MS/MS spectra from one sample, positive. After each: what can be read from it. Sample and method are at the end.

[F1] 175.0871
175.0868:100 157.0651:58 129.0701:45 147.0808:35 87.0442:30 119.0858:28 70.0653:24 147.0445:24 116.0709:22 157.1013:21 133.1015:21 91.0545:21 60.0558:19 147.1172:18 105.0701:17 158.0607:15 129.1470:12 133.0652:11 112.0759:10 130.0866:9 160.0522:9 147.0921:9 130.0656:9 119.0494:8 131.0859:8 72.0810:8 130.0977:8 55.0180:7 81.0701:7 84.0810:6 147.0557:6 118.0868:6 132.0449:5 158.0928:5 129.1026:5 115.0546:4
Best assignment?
Tentative composition C10H11N2O+. Energy setting: 30.

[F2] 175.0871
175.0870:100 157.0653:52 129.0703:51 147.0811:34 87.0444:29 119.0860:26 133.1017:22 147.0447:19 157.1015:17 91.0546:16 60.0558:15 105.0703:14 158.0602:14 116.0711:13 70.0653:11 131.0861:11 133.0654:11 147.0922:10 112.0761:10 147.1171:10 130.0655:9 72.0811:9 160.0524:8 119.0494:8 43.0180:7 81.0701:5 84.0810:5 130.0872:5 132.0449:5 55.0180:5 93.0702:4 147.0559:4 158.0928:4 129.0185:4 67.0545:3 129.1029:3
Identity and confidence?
Tentative composition C10H11N2O+. Energy setting: 30.

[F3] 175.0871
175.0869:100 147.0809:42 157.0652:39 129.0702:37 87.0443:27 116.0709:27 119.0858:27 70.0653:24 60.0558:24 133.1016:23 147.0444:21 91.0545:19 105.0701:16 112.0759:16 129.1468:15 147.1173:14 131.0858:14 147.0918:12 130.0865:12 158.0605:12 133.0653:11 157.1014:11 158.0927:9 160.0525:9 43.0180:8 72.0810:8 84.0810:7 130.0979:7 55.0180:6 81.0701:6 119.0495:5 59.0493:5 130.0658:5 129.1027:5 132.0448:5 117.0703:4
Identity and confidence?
Tentative composition C10H11N2O+. Energy setting: 30.

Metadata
MS platform: Thermo Orbitrap Exploris 480
Preparation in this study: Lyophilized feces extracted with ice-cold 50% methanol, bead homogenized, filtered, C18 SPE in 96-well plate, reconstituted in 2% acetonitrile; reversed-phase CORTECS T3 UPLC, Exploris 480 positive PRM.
Material: feces
Extract: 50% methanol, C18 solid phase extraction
Clinical group: healthy control
This injection: condition: Control; sample source: Fecal sample
Data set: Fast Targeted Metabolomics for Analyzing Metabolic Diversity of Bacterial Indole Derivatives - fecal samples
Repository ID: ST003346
